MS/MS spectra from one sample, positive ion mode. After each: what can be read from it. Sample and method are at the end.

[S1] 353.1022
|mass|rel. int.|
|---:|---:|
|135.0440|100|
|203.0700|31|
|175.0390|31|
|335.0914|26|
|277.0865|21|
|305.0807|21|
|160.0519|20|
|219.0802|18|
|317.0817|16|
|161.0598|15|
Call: [M+H]+ of C20H16O6; best candidate, uncertain: Savinin, O=C1OCC(Cc2ccc3c(c2)OCO3)C1=Cc1ccc2c(c1)OCO2. Class: Furanoid lignans. (p = 0.63). Elutes at 10.2 min.
Candidates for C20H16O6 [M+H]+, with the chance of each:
Savinin, O=C1OCC(Cc2ccc3c(c2)OCO3)C1=Cc1ccc2c(c1)OCO2 63%
O=C1OCC(Cc2ccc3c(c2)OCO3)C1=Cc1cccc2c1OCO2 12%
other 25%
Peak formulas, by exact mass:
m/z 135.0440 C8H7O2+
m/z 160.0519 C10H8O2+•
m/z 161.0598 C10H9O2+
m/z 175.0390 C10H7O3+
m/z 203.0700 C12H11O3+
m/z 219.0802 C16H11O+
m/z 277.0865 C18H13O3+ (C2H4O3 lost)
m/z 305.0807 C19H13O4+ (CH4O2 lost)
m/z 317.0817 C20H13O4+ (2 H2O lost)
m/z 335.0914 C20H15O5+ (H2O lost)

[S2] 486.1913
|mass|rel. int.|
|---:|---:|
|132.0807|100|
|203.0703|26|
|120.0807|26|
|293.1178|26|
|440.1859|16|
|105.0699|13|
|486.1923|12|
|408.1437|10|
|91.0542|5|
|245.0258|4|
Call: [M+H]+ of C29H27NO6, probably Cc1c(Cc2ccccc2)c(=O)oc2c(C)c(OCC(=O)NC(Cc3ccccc3)C(=O)O)ccc12. (p = 0.73). Elutes at 10.5 min.
Candidates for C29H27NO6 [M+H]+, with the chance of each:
Cc1c(Cc2ccccc2)c(=O)oc2c(C)c(OCC(=O)NC(Cc3ccccc3)C(=O)O)ccc12 73%
other 27%
Peak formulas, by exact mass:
m/z 91.0542 C7H7+ benzyl/tropylium
m/z 105.0699 C8H9+
m/z 120.0807 C8H10N+ phenylalanine immonium
m/z 132.0807 C9H10N+
m/z 203.0703 C12H11O3+
m/z 293.1178 C19H17O3+ (piece *COc1ccc2c(C)c(Cc3ccccc3)c(=O)oc2c1C)
m/z 408.1437 C23H22NO6+ (C6H6 lost)
m/z 440.1859 C28H26NO4+ (CH2O2 lost)
m/z 486.1923 C29H28NO6+ precursor

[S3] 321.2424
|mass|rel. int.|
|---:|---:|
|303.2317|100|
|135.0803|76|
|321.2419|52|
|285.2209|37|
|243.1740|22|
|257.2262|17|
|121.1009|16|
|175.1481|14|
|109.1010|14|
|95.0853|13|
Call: Tentatively 12,15-Epoxy-13,14-dimethyloctadeca-12,14,16-trienoic acid, CC=Cc1oc(CCCCCCCCCCC(=O)O)c(C)c1C or a related isomer (C20H32O3, [M+H]+). (p = 0.53). Elutes at 10.7 min.
Candidates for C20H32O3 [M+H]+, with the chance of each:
12,15-Epoxy-13,14-dimethyloctadeca-12,14,16-trienoic acid, CC=Cc1oc(CCCCCCCCCCC(=O)O)c(C)c1C 53%
6-Oxocativic acid, CC1=CC(=O)C2C(C)(C)CCCC2(C)C1CCC(C)CC(=O)O 6%
other 41%
Peak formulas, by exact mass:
m/z 95.0853 C7H11+
m/z 109.1010 C8H13+
m/z 121.1009 C9H13+
m/z 135.0803 C9H11O+
m/z 175.1481 C13H19+
m/z 243.1740 C17H23O+ (C3H10O2 lost)
m/z 257.2262 C19H29+ (CH2O2 + H2O lost)
m/z 285.2209 C20H29O+ (2 H2O lost)
m/z 303.2317 C20H31O2+ (H2O lost)
m/z 321.2419 C20H33O3+ precursor

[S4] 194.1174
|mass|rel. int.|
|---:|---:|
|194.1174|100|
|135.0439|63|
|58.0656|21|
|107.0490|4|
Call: Tentatively (4-carboxyphenyl)methyl-trimethylazanium, C[N+](C)(C)Cc1ccc(C(=O)O)cc1 or a related isomer (C11H16NO2, [M]+). (p = 0.52). Elutes at 10.7 min.
Candidates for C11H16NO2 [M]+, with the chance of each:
(4-carboxyphenyl)methyl-trimethylazanium, C[N+](C)(C)Cc1ccc(C(=O)O)cc1 39%
(3-carboxyphenyl)methyl-trimethylazanium, C[N+](C)(C)Cc1cccc(C(=O)O)c1 6%
other 55%
Peak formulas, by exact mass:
m/z 58.0656 C3H8N+
m/z 107.0490 C7H7O+ (C4H9NO lost)
m/z 135.0439 C8H7O2+ (C3H9N lost)
m/z 194.1174 C11H16NO2+ precursor

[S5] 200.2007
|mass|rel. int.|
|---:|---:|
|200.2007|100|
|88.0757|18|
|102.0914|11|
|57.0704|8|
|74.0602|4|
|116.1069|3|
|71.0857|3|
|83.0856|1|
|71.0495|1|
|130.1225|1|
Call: Likely Dodecanamide, CCCCCCCCCCCC(N)=O or a close isomer (C12H25NO, [M+H]+). Class: Fatty Acyls. (p = 0.76). Elutes at 10.7 min.
Candidates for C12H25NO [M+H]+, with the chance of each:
Dodecanamide, CCCCCCCCCCCC(N)=O 76%
other 24%
Peak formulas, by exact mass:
m/z 57.0704 C4H9+
m/z 71.0495 C4H7O+
m/z 71.0857 C5H11+
m/z 74.0602 C3H8NO+
m/z 83.0856 C6H11+
m/z 88.0757 C4H10NO+
m/z 102.0914 C5H12NO+ (C7H14 lost)
m/z 116.1069 C6H14NO+ (C6H12 lost)
m/z 130.1225 C7H16NO+ (C5H10 lost)
m/z 200.2007 C12H26NO+ precursor

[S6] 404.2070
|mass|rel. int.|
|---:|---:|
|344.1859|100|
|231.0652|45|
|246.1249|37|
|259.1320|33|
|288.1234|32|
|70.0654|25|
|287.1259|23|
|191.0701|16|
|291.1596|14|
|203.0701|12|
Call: Ion formula probably C22H30NO6+. (p = 0.77). Elutes at 11.1 min.
Peak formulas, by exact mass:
m/z 70.0654 C4H8N+
m/z 191.0701 C11H11O3+
m/z 203.0701 C12H11O3+
m/z 231.0652 C13H11O4+
m/z 246.1249 C15H18O3+•
m/z 259.1320 C16H19O3+
m/z 288.1234 C16H18NO4+
m/z 291.1596 C17H23O4+
m/z 344.1859 C20H26NO4+ (C2H4O2 lost)

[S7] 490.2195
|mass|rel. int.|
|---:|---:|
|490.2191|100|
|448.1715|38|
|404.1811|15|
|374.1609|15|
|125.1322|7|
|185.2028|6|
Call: Precursor loses C3H6 to 448.1715. Low-mass fragments fit 125.1322 C9H17+. Elutes at 11.2 min.

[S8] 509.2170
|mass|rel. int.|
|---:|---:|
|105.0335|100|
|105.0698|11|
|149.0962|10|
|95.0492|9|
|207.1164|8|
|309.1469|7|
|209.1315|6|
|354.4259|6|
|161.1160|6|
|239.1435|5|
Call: Ion formula probably C29H33O8+. (p = 0.56). Elutes at 11.2 min.
Peak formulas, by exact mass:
m/z 95.0492 C6H7O+
m/z 105.0335 C7H5O+
m/z 105.0698 C8H9+
m/z 149.0962 C10H13O+
m/z 207.1164 C16H15+
m/z 209.1315 C16H17+
m/z 239.1435 C17H19O+

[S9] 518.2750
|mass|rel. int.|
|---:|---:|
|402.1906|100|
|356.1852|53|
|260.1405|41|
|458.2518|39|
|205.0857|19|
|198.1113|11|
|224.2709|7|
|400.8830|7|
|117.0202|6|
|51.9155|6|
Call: Ion formula probably C28H40NO8+. (p = 0.72). Elutes at 11.3 min.
Candidates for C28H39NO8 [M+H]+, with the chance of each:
COCC1OC(=O)C(=CN(C)C(C)(C)C)C2=C(O)C(=O)C3=C(C(OC(C)=O)CC4(C)C(O)CCC34)C21C 16%
other 84%
Peak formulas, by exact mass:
m/z 205.0857 C12H13O3+
m/z 260.1405 C16H20O3+•
m/z 356.1852 C21H26NO4+
m/z 402.1906 C22H28NO6+

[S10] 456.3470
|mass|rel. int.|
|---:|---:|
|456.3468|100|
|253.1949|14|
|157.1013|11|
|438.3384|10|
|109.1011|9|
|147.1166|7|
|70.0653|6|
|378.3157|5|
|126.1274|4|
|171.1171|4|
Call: Tentatively O-Acetylsolasodine, CC(=O)OC1CCC2(C)C(=CCC3C2CCC2(C)C3CC3OC4(CCC(C)CN4)C(C)C32)C1 or a related isomer (C29H45NO3, [M+H]+). Class: Steroids and steroid derivatives. (p = 0.60). Elutes at 11.4 min.
Candidates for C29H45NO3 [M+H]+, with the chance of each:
O-Acetylsolasodine, CC(=O)OC1CCC2(C)C(=CCC3C2CCC2(C)C3CC3OC4(CCC(C)CN4)C(C)C32)C1 44%
N-Acetylsolasodine, CC(=O)N1CC(C)CCC12OC1CC3C4CC=C5CC(O)CCC5(C)C4CCC3(C)C1C2C 8%
CC(=O)NCC(C)CCC1=C(C)C2C(CC3C4CC=C5CC(O)CCC5(C)C4CCC32C)O1 4%
other 44%
Peak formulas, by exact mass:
m/z 70.0653 C4H8N+
m/z 109.1011 C8H13+
m/z 126.1274 C8H16N+
m/z 147.1166 C11H15+
m/z 157.1013 C12H13+
m/z 171.1171 C13H15+
m/z 253.1949 C19H25+
m/z 378.3157 C27H40N+ (C2H6O3 lost)
m/z 456.3468 C29H46NO3+ precursor

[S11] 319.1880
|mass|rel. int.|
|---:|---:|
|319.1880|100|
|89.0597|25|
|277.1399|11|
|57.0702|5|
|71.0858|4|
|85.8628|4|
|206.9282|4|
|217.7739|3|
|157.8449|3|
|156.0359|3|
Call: Precursor loses C3H6 to 277.1399. Low-mass fragments fit 89.0597 C4H9O2+, 71.0858 C5H11+, 57.0702 C4H9+. Elutes at 11.7 min.

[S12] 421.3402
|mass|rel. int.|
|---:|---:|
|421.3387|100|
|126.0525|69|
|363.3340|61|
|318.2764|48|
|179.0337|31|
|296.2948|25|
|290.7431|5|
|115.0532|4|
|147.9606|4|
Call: Likely pendecamaine, CCCCCCCCCCCCCCCC(=O)NCCC[N+](C)(C)CC(=O)[O-] or a close isomer (C23H46N2O3, [M+Na]+). (p = 0.77). Elutes at 11.8 min.
Candidates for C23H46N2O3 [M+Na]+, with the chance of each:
pendecamaine, CCCCCCCCCCCCCCCC(=O)NCCC[N+](C)(C)CC(=O)[O-] 77%
other 23%
Peak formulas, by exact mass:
m/z 126.0525 C4H9NNaO2+
m/z 296.2948 C19H38NO+
m/z 318.2764 C19H37NNaO+
m/z 363.3340 C21H44N2NaO+ (C2H2O2 lost)
m/z 421.3387 C23H46N2NaO3+ precursor

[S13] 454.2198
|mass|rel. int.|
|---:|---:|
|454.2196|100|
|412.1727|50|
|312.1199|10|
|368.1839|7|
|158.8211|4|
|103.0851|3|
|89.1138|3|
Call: Ion formula probably C24H33NNaO6+. (p = 0.81). Elutes at 13.2 min.
Peak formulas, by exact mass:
m/z 312.1199 C16H19NNaO4+
m/z 368.1839 C20H27NNaO4+ (C4H6O2 lost)
m/z 412.1727 C21H27NNaO6+ (C3H6 lost)
m/z 454.2196 C24H33NNaO6+ precursor

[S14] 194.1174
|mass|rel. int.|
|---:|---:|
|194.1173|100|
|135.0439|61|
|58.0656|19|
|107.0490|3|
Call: Tentatively (4-carboxyphenyl)methyl-trimethylazanium, C[N+](C)(C)Cc1ccc(C(=O)O)cc1 or a related isomer (C11H16NO2, [M]+). (p = 0.52). Elutes at 13.3 min.
Candidates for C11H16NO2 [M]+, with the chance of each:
(4-carboxyphenyl)methyl-trimethylazanium, C[N+](C)(C)Cc1ccc(C(=O)O)cc1 35%
(3-carboxyphenyl)methyl-trimethylazanium, C[N+](C)(C)Cc1cccc(C(=O)O)c1 6%
other 59%
Peak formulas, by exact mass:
m/z 58.0656 C3H8N+
m/z 107.0490 C7H7O+ (C4H9NO lost)
m/z 135.0439 C8H7O2+ (C3H9N lost)
m/z 194.1173 C11H16NO2+ precursor

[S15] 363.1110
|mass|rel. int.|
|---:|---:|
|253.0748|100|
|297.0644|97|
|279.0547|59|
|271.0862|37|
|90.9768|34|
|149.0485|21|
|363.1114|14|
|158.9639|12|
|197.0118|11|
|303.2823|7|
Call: Likely metal adduct ion. (p = 0.61). Elutes at 13.3 min.

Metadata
Acquired on: Q Exactive
Preparation in this study: Natural product library mixture, with and without UV exposure, analysed by LC-MS on a Q Exactive.
Material: natural products mixture
Treatment: UV light exposure
Study: NIH Natural products mixture exposed to UV light
Accession: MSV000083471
